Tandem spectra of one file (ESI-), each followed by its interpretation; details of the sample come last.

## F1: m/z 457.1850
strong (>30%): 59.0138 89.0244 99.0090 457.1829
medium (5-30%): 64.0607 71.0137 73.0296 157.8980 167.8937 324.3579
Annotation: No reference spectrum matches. Candidate ion formulas, none certain: C18H34O11P- (65% of fragment height). Under C18H34O11P-: assigned ions: 99.0090 C4H3O3-, 89.0244 C3H5O3-, 73.0296 C3H5O2-, 71.0137 C3H3O2-, 59.0138 C2H3O2-. CE 27.5.

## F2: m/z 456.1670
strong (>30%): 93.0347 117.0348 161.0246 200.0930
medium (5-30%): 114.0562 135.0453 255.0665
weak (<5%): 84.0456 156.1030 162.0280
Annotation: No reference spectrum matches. Candidate ion formulas, none certain: C24H26NO8- (91% of fragment height). The first would be C24H27NO8 as [M-H]-. Under C24H26NO8-: assigned ions: 255.0665 C15H11O4-, 200.0930 C9H14NO4-, 161.0246 C9H5O3-, 135.0453 C8H7O2-, 117.0348 C8H5O-, 114.0562 C5H8NO2-, 93.0347 C6H5O-, 84.0456 C4H6NO-. CE 27.5.

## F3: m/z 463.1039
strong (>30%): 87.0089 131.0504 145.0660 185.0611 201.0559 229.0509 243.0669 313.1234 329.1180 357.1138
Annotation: Likely formula C25H20O9 ([M-H]-, ion C25H19O9-). Confidence 0.72. CE 27.5.
Annotated peaks: 357.1138 C23H17O4-; 329.1180 C22H17O3-; 313.1234 C22H17O2-; 243.0669 C14H11O4-; 229.0509 C13H9O4-; 201.0559 C12H9O3-; 185.0611 C12H9O2-; 145.0660 C10H9O-; 131.0504 C9H7O-; 87.0089 C3H3O3-
Structure candidates for C25H20O9 [M-H]-, most likely first: CC1=CC(=C(c2cc(C)c(O)c(C(=O)O)c2)c2cc(C)c(O)c(C(=O)O)c2)C=C(C(=O)O)C1=O, p=0.38; not listed, p=0.62

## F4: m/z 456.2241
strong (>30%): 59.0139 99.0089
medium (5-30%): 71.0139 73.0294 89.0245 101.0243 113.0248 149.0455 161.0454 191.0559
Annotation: Best ion formula, uncertain: C22H34NO9-. Confidence 0.76. CE 27.5.
Annotated peaks: 191.0559 C7H11O6-; 161.0454 C6H9O5-; 149.0455 C5H9O5-; 113.0248 C5H5O3-; 101.0243 C4H5O3-; 99.0089 C4H3O3-; 89.0245 C3H5O3-; 73.0294 C3H5O2-; 71.0139 C3H3O2-; 59.0139 C2H3O2-

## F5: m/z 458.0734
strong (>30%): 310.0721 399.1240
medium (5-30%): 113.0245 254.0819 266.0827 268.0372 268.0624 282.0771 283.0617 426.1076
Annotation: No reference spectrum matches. No confident formula. Low-mass fragments fit 113.0245 C5H5O3-. CE 27.5.

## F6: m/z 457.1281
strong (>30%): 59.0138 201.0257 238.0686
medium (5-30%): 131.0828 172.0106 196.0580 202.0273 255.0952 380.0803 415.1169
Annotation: Likely metal adduct ion. Confidence 0.52. CE 27.5.

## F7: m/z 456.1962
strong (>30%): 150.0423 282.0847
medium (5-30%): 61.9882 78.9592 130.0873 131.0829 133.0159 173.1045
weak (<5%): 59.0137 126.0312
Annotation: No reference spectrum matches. No confident formula. Low-mass fragments fit 173.1045 C6H13N4O2-, 131.0829 C5H11N2O2-, 130.0873 C6H12NO2-. CE 27.5.

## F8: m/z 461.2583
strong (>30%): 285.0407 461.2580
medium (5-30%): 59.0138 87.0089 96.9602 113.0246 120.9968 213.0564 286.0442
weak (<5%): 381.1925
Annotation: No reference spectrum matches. No confident formula. Low-mass fragments fit 113.0246 C5H5O3-, 87.0089 C3H3O3-, 59.0138 C2H3O2-. CE 27.5.

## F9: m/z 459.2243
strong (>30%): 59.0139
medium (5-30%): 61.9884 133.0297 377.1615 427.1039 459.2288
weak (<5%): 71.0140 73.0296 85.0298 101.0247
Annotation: Likely formula C22H36O10 ([M-H]-, ion C22H35O10-). Confidence 0.75. CE 27.5.
Annotated peaks: 459.2288 C22H35O10- precursor; 377.1615 C20H25O7-; 133.0297 C8H5O2-; 101.0247 C4H5O3-; 73.0296 C3H5O2-; 71.0140 C3H3O2-; 59.0139 C2H3O2-

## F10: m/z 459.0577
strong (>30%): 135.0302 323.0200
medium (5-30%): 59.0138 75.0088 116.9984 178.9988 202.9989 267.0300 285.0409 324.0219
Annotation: Best ion formula, uncertain: C21H15O12-. Confidence 0.81. CE 27.5.
Annotated peaks: 285.0409 C15H9O6-; 75.0088 C2H3O3-; 59.0138 C2H3O2-

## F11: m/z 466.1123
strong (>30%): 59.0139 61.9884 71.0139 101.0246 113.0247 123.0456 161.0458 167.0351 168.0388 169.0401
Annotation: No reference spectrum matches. No confident formula. Low-mass fragments fit 161.0458 C6H9O5-, 123.0456 C7H7O2-, 113.0247 C5H5O3-, 101.0246 C4H5O3-, 71.0139 C3H3O2-, 59.0139 C2H3O2-. Possible markers: 161.0458 (hexose fragment), 113.0247 (hexuronic acid or hexose fragment). CE 27.5.

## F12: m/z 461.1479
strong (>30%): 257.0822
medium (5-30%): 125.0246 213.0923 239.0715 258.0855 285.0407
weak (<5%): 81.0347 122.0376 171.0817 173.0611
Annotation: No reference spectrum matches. Candidate ion formulas, none certain: C22H26N2O7P- (100% of fragment height). Low-mass fragments fit 125.0246 C6H5O3-. CE 27.5.

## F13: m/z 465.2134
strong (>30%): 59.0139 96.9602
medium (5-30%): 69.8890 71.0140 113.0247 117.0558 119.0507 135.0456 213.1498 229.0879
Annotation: Likely formula C24H34O9 ([M-H]-, ion C24H33O9-). Confidence 0.89. CE 27.5.
Annotated peaks: 229.0879 C14H13O3-; 213.1498 C12H21O3-; 135.0456 C8H7O2-; 119.0507 C8H7O-; 117.0558 C5H9O3-; 113.0247 C5H5O3-; 71.0140 C3H3O2-; 59.0139 C2H3O2-

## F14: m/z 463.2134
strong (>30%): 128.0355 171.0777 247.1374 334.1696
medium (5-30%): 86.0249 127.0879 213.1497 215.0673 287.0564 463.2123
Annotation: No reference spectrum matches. No confident formula. Low-mass fragments fit 171.0777 C7H11N2O3-, 128.0355 C5H6NO3-, 127.0879 C6H11N2O-, 86.0249 C3H4NO2-. CE 27.5.

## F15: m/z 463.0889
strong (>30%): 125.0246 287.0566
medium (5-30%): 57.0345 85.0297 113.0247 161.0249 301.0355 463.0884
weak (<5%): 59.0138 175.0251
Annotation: [M-H]- of C21H20O12; probably eriodictoyl-7-O-beta-D-glucopyranosiduronic acid, O=C1CC(c2ccc(O)c(O)c2)Oc2cc(OC3OC(C(=O)O)C(O)C(O)C3O)cc(O)c21 or a near isomer. Class: Flavonoids. Confidence 0.82. CE 27.5.
Annotated peaks: 463.0884 C21H19O12- precursor; 301.0355 C15H9O7-; 287.0566 C15H11O6-; 175.0251 C6H7O6-; 161.0249 C9H5O3-; 125.0246 C6H5O3-; 113.0247 C5H5O3-; 85.0297 C4H5O2-; 59.0138 C2H3O2-; 57.0345 C3H5O-

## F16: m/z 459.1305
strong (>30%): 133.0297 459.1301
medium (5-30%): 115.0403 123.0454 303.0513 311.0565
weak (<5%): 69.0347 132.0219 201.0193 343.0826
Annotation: Best ion formula, uncertain: C23H23O10-. Confidence 0.86. CE 27.5.
Annotated peaks: 459.1301 C23H23O10- precursor; 311.0565 C17H11O6-; 303.0513 C15H11O7-; 133.0297 C8H5O2-; 123.0454 C7H7O2-; 115.0403 C5H7O3-; 69.0347 C4H5O-

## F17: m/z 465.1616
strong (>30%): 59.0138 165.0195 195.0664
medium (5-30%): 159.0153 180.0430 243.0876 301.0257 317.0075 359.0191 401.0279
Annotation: Tentatively COc1cc(C(O)C(O)CO)cc(OC)c1OC1OC(CO)C(O)C(O)C1O or a related isomer (C17H26O11, [M+CH3COO]-). Confidence 0.55. CE 27.5.
Annotated peaks: 243.0876 C11H15O6-; 195.0664 C10H11O4-; 180.0430 C9H8O4-•; 165.0195 C8H5O4-; 159.0153 C2H7O8-; 59.0138 C2H3O2-
Structure candidates for C17H26O11 [M+CH3COO]-, most likely first: COc1cc(C(O)C(O)CO)cc(OC)c1OC1OC(CO)C(O)C(O)C1O, p=0.55; not listed, p=0.45

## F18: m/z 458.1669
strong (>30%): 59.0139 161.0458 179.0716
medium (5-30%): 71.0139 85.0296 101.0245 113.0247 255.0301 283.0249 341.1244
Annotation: Best ion formula, uncertain: C20H28NO11-. Confidence 0.63. CE 27.5.
Annotated peaks: 341.1244 C16H21O8-; 179.0716 C10H11O3-; 161.0458 C6H9O5-; 113.0247 C5H5O3-; 101.0245 C4H5O3-; 85.0296 C4H5O2-; 71.0139 C3H3O2-; 59.0139 C2H3O2-

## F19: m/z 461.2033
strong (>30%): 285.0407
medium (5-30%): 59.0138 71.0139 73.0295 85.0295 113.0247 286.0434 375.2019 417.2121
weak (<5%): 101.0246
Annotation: Likely formula C21H34O11 ([M-H]-, ion C21H33O11-). Much of the strong signal is not assigned to this ion. CE 27.5.

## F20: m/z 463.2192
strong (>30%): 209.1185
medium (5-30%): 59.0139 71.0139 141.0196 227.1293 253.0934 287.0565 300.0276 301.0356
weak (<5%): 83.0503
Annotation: Likely formula C21H36O11 ([M-H]-, ion C21H35O11-). Confidence 0.85. CE 27.5.
Annotated peaks: 253.0934 C9H17O8-; 227.1293 C12H19O4-; 209.1185 C12H17O3-; 141.0196 C6H5O4-; 83.0503 C5H7O-; 71.0139 C3H3O2-; 59.0139 C2H3O2-

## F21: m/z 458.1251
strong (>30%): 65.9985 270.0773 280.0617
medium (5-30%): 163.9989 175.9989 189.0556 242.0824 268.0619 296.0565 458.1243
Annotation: Best ion formula, uncertain: C26H20NO7-. Confidence 0.81. CE 27.5.
Annotated peaks: 458.1243 C26H20NO7- precursor; 296.0565 C16H10NO5-; 280.0617 C16H10NO4-; 270.0773 C15H12NO4-; 268.0619 C15H10NO4-; 242.0824 C14H12NO3-; 189.0556 C11H9O3-; 65.9985 C3NO-

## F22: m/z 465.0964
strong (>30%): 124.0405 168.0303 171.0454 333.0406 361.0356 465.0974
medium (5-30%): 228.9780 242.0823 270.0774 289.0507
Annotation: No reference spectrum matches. Candidate ion formulas, none certain: C20H21N2O9S- (94% of fragment height). Low-mass fragments fit 124.0405 C6H6NO2-. CE 27.5.

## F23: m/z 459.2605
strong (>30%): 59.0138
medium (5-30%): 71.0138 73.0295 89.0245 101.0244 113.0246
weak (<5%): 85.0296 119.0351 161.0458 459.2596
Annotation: Likely formula C23H40O9 ([M-H]-, ion C23H39O9-). Confidence 0.74. CE 27.5.
Annotated peaks: 459.2596 C23H39O9- precursor; 113.0246 C5H5O3-; 101.0244 C4H5O3-; 89.0245 C3H5O3-; 73.0295 C3H5O2-; 71.0138 C3H3O2-; 59.0138 C2H3O2-

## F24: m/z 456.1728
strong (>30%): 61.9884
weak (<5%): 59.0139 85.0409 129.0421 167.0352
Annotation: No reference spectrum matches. No confident formula. CE 27.5.

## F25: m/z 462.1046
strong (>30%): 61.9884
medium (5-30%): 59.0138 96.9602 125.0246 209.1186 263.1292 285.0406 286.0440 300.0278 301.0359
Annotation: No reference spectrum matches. No confident formula. Low-mass fragments fit 125.0246 C6H5O3-, 59.0138 C2H3O2-. CE 27.5.

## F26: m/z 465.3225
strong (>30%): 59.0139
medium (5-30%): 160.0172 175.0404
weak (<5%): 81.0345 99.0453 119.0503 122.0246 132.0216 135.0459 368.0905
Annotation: Best ion formula, uncertain: C27H45O6-. Confidence 0.87. CE 27.5.
Annotated peaks: 175.0404 C10H7O3-; 59.0139 C2H3O2-

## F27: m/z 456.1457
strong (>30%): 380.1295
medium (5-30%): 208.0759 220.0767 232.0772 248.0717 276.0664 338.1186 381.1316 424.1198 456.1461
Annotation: Best ion formula, uncertain: C27H22NO6-. Confidence 0.65. CE 27.5.
Annotated peaks: 456.1461 C27H22NO6- precursor; 424.1198 C26H18NO5-; 380.1295 C25H18NO3-; 338.1186 C23H16NO2-; 276.0664 C17H10NO3-; 248.0717 C16H10NO2-; 232.0772 C16H10NO-; 220.0767 C15H10NO-

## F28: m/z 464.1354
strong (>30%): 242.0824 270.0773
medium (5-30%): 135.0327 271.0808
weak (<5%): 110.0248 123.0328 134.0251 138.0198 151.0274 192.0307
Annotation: Best ion formula, uncertain: C25H22NO8-. Confidence 0.51. CE 27.5.
Annotated peaks: 270.0773 C15H12NO4-; 242.0824 C14H12NO3-; 134.0251 C7H4NO2-

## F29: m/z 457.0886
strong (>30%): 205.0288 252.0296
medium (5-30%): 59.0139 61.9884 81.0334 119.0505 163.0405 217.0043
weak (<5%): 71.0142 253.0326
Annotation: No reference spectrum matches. Candidate ion formulas, none certain: C13H21N4O12S- (87% of fragment height). Low-mass fragments fit 59.0139 C2H3O2-. CE 27.5.

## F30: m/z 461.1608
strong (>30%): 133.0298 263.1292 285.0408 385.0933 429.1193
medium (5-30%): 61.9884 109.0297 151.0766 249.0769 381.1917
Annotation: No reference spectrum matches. No confident formula. Low-mass fragments fit 109.0297 C6H5O2-. CE 27.5.

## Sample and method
Species named by the depositors: Scutellaria barbata
Instrument: Q Exactive
Title: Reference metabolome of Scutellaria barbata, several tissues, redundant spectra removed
